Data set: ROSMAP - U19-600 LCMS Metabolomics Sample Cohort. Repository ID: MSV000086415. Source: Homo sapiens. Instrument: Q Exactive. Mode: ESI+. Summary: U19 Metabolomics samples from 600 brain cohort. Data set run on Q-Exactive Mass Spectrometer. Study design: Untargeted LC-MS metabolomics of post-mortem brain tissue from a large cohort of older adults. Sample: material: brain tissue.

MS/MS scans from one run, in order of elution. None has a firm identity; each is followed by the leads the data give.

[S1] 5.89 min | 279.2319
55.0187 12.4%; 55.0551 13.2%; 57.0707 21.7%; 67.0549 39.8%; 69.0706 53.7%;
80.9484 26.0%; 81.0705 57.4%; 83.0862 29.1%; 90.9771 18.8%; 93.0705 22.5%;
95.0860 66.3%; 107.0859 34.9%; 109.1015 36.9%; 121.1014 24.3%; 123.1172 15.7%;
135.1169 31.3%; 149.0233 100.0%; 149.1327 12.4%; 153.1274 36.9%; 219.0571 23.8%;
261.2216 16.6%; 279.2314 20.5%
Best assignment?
Composition C18H31O2+; not identified further. Class: Fatty Acyls. Confidence 1.00.
Annotated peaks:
- 55.0187 = C3H3O+
- 55.0551 = C4H7+
- 57.0707 = C4H9+
- 67.0549 = C5H7+
- 69.0706 = C5H9+
- 81.0705 = C6H9+
- 83.0862 = C6H11+
- 93.0705 = C7H9+
- 95.0860 = C7H11+
- 107.0859 = C8H11+
- 109.1015 = C8H13+
- 121.1014 = C9H13+
- 123.1172 = C9H15+
- 135.1169 = C10H15+
- 149.1327 = C11H17+
- 153.1274 = C10H17O+
- 261.2216 = C18H29O+ loss of H2O
- 279.2314 = C18H31O2+ precursor

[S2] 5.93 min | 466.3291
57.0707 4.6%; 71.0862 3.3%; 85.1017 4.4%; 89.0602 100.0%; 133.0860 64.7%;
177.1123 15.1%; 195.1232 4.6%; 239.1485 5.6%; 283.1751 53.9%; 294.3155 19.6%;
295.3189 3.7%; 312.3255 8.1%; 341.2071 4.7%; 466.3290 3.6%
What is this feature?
Tentatively the lipid LPE O-18:1 (C23H48NO6P, [M+H]+). Confidence 0.62.
Annotated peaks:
- 57.0707 = C4H9+
- 85.1017 = C6H13+
- 294.3155 = C20H40N+
- 466.3290 = C23H49NO6P+ precursor

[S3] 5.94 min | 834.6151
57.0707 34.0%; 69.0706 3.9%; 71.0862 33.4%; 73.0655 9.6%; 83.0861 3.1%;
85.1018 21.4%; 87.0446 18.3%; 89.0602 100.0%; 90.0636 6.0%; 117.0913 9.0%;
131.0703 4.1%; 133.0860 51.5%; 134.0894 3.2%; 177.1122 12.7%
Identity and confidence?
Ion C41H88NO15+, likely [M+NH4]+ of C41H84O15; structure open. Class: Organooxygen compounds. Confidence 0.83.
Annotated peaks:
- 57.0707 = C4H9+
- 71.0862 = C5H11+
- 73.0655 = C4H9O+
- 85.1018 = C6H13+
- 87.0446 = C4H7O2+
- 89.0602 = C4H9O2+
- 117.0913 = C6H13O2+
- 131.0703 = C6H11O3+
- 133.0860 = C6H13O3+
- 177.1122 = C8H17O4+
Candidates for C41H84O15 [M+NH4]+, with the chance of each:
- CCCCCCCCCCCCCOCCOCCOCCOCCOCCOCCOCCOCCOCCOCCOCCOCCOCCOCCO (0.28)
- CC(C)CCCCCCCCCCOCCOCCOCCOCCOCCOCCOCCOCCOCCOCCOCCOCCOCCOCCO (0.06)
- none of these (0.66)

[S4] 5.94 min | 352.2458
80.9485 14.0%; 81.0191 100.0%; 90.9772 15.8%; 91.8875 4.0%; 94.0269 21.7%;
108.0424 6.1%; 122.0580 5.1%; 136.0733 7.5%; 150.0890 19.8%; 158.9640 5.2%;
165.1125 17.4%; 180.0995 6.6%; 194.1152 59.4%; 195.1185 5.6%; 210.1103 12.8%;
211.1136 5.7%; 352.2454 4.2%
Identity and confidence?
Ion C18H35NNaO4+, likely [M+Na]+ of C18H35NO4; structure open. Confidence 0.75.
Annotated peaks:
- 81.0191 = CH5O4+
- 94.0269 = C3H5NNaO+
- 108.0424 = C4H7NNaO+
- 122.0580 = C5H9NNaO+
- 136.0733 = C6H11NNaO+
- 150.0890 = C7H13NNaO+
- 165.1125 = C7H17O4+
- 180.0995 = C8H15NNaO2+
- 194.1152 = C9H17NNaO2+
- 210.1103 = C9H17NNaO3+
- 352.2454 = C18H35NNaO4+ precursor
Candidates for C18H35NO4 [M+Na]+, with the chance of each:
- CCCCCCCCC1OOC(CCCCCCCC(N)=O)O1 (in silico) (0.19)
- none of these (0.81)

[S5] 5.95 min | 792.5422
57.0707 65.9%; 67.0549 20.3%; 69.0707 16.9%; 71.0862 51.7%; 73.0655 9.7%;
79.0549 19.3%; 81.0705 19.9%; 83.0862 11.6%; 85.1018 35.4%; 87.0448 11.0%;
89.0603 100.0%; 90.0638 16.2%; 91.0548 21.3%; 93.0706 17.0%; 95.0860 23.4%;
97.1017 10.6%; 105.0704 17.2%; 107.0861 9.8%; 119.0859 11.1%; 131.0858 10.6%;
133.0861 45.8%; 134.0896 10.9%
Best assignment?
Fragments with one fitting formula: 133.0861 C6H13O3+, 131.0858 C10H11+, 119.0859 C9H11+, 107.0861 C8H11+, 105.0704 C8H9+, 97.1017 C7H13+, 95.0860 C7H11+, 91.0548 C7H7+, 89.0603 C4H9O2+, 85.1018 C6H13+, 81.0705 C6H9+. Possible markers: 133.0861 (polyethylene glycol unit), 91.0548 (benzyl or tropylium), 89.0603 (polyethylene glycol unit).

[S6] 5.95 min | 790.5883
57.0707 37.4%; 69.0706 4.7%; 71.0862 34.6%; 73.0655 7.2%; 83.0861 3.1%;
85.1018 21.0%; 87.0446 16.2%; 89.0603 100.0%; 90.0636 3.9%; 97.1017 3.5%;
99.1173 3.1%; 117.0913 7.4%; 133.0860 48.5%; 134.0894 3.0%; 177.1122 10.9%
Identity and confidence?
Ion C39H84NO14+, likely [M+NH4]+ of C39H80O14; structure open. Class: Organooxygen compounds. Confidence 0.90.
Annotated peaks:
- 57.0707 = C4H9+
- 69.0706 = C5H9+
- 71.0862 = C5H11+
- 73.0655 = C4H9O+
- 85.1018 = C6H13+
- 87.0446 = C4H7O2+
- 89.0603 = C4H9O2+
- 117.0913 = C6H13O2+
- 133.0860 = C6H13O3+
- 177.1122 = C8H17O4+
Candidates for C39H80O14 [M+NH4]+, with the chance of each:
- CCCCCCCCCCCCCOCCOCCOCCOCCOCCOCCOCCOCCOCCOCCOCCOCCOCCO (0.26)
- CC(C)CCCCCCCCCCOCCOCCOCCOCCOCCOCCOCCOCCOCCOCCOCCOCCOCCO (0.05)
- none of these (0.69)

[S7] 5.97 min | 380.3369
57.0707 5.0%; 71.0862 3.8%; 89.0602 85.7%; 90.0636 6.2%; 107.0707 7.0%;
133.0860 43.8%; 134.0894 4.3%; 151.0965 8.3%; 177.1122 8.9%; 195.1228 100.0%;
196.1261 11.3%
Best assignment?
[M+NH4]+ of C20H42O5; a weak lead is 3,6,9,12-Tetraoxatetracosan-1-ol, CCCCCCCCCCCCOCCOCCOCCOCCO or something close to it. Class: Organooxygen compounds. Confidence 0.69.
Annotated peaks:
- 57.0707 = C4H9+
- 107.0707 = C4H11O3+
- 151.0965 = C6H15O4+
- 195.1228 = C8H19O5+
Candidates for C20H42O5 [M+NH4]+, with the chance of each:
- 3,6,9,12-Tetraoxatetracosan-1-ol, CCCCCCCCCCCCOCCOCCOCCOCCO (0.69)
- 2-[2-[2-(2-dodecan-2-yloxyethoxy)ethoxy]ethoxy]ethanol, CCCCCCCCCCC(C)OCCOCCOCCOCCO (0.09)
- 2-[2-[2-(2-dodecan-3-yloxyethoxy)ethoxy]ethoxy]ethanol, CCCCCCCCCC(CC)OCCOCCOCCOCCO (0.06)
- none of these (0.16)

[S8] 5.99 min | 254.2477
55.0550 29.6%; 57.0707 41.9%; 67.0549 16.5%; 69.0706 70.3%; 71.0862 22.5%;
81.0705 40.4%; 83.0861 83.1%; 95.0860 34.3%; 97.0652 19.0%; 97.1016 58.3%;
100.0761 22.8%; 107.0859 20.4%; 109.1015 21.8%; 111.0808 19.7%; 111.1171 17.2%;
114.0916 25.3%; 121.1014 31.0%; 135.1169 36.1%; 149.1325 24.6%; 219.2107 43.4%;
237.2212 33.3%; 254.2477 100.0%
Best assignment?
Ion C16H32NO+, likely [M+H]+ of C16H31NO; structure open. Confidence 0.75.
Annotated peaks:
- 55.0550 = C4H7+
- 57.0707 = C4H9+
- 67.0549 = C5H7+
- 69.0706 = C5H9+
- 71.0862 = C5H11+
- 81.0705 = C6H9+
- 83.0861 = C6H11+
- 95.0860 = C7H11+
- 97.0652 = C6H9O+
- 97.1016 = C7H13+
- 100.0761 = C5H10NO+
- 107.0859 = C8H11+
- 109.1015 = C8H13+
- 111.0808 = C7H11O+
- 111.1171 = C8H15+
- 114.0916 = C6H12NO+
- 121.1014 = C9H13+
- 135.1169 = C10H15+
- 219.2107 = C16H27+ loss of H2O + NH3
- 237.2212 = C16H29O+ loss of NH3
- 254.2477 = C16H32NO+ precursor
